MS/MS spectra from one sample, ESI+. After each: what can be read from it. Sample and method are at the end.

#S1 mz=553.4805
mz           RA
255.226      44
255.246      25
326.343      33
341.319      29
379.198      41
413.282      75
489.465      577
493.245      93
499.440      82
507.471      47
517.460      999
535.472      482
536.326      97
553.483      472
Best ion formula, uncertain: C34H65O5+. This scan alone may not settle the call. Estimated probability 0.73. Eluted at 4.2 min.
Peak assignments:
  489.465 C33H61O2+ (CH2O2 + H2O lost)
  517.460 C34H61O3+ (2 H2O lost)
  535.472 C34H63O4+ (H2O lost)
  553.483 C34H65O5+ (precursor)

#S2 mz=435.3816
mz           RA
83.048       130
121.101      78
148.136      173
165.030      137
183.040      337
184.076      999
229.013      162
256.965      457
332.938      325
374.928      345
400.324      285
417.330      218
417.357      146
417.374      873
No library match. No confident formula. Neutral losses: H2O to 417.374. Low-mass fragments fit 121.101 C9H13+. Eluted at 4.0 min.

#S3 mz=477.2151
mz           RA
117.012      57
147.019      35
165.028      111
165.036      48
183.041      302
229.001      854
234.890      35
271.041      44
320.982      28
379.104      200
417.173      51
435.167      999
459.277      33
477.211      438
Best ion formula, uncertain: C22H39O7P2+. Estimated probability 0.74. Eluted at 4.0 min.
Peak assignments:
  229.001 C5H11O6P2+
  379.104 C15H25O7P2+ (C7H14 lost)
  435.167 C19H33O7P2+ (C3H6 lost)
  477.211 C22H39O7P2+ (precursor)

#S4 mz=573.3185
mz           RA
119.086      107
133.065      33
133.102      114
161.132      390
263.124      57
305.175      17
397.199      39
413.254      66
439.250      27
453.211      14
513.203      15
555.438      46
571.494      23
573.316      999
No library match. No confident formula. Low-mass fragments fit 161.132 C12H17+, 133.102 C10H13+, 119.086 C9H11+. Eluted at 3.9 min.

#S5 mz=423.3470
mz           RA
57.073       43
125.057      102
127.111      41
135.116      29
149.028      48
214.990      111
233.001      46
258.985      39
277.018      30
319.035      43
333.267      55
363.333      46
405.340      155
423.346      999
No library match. No confident formula. Neutral losses: H2O to 405.340. Low-mass fragments fit 135.116 C10H15+. Eluted at 4.0 min.

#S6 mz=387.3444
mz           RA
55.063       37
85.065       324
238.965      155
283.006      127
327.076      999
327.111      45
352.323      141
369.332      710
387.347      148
Ion formula C23H47O4+; adduct and structure open. This scan alone may not settle the call. Eluted at 4.1 min.

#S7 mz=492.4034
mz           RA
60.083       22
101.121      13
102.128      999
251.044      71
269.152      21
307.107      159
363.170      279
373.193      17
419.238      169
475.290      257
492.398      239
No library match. Candidate ion formulas, none certain: C30H54NO4+ (score 0.11, explains 31%). Low-mass fragments fit 102.128 C6H16N+. Eluted at 4.0 min.

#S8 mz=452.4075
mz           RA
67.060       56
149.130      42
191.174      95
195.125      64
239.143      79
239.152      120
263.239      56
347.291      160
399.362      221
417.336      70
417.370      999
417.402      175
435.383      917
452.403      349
Likely formula C28H50O3 ([M+NH4]+, ion C28H54NO3+). Estimated probability 0.74. Eluted at 4.0 min.
Peak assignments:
  263.239 C18H31O+ (C10H23NO2 lost)
  399.362 C28H47O+ (2 H2O + NH3 lost)
  417.370 C28H49O2+ (H2O + NH3 lost)
  435.383 C28H51O3+ (NH3 lost)
Ranked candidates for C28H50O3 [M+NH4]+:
  15-(5-nonylfuran-2-yl)pentadecanoic acid, CCCCCCCCCc1ccc(CCCCCCCCCCCCCCC(=O)O)o1 0.40
  not listed 0.60

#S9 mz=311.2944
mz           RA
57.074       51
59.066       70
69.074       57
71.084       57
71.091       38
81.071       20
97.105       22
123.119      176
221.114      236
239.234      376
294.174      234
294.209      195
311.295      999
Best ion formula, uncertain: C20H39O2+. This scan alone may not settle the call. Eluted at 3.9 min.

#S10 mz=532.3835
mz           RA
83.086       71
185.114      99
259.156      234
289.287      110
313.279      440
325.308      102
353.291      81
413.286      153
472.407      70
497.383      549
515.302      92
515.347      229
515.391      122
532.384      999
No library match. No confident formula. Low-mass fragments fit 83.086 C6H11+. Eluted at 4.1 min.

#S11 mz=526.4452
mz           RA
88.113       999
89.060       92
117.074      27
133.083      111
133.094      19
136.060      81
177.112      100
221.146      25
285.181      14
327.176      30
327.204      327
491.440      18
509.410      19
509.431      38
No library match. Candidate ion formulas, none certain: C31H60NO5+ (score 0.71, explains 65%). Low-mass fragments fit 89.060 C4H9O2+, 88.113 C5H14N+. Eluted at 4.1 min.

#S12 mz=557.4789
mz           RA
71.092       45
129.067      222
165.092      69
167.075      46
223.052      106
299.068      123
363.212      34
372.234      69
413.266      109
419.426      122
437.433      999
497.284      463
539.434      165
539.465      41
Best ion formula, uncertain: C33H65O6+. This scan alone may not settle the call. Eluted at 4.2 min.

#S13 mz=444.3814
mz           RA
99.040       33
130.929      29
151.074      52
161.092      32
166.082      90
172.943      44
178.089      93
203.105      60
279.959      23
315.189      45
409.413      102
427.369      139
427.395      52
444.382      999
Best ion formula, uncertain: C29H50NO2+. This scan alone may not settle the call. Eluted at 4.1 min.

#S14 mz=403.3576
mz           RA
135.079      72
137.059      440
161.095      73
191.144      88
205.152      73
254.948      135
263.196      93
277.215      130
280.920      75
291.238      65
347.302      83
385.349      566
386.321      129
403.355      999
Best ion formula, uncertain: C27H47O2+. This scan alone may not settle the call. Eluted at 4.0 min.

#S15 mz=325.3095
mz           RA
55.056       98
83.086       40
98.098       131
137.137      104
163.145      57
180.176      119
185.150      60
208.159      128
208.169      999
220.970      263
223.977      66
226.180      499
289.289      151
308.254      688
Best ion formula, uncertain: C21H41O2+. Another ion of the same compound would help confirm this. Eluted at 4.1 min.

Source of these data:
Organism or sample type: Homo sapiens
Material: plasma
Time: visit 4
Clinical group: metabolic syndrome
Project: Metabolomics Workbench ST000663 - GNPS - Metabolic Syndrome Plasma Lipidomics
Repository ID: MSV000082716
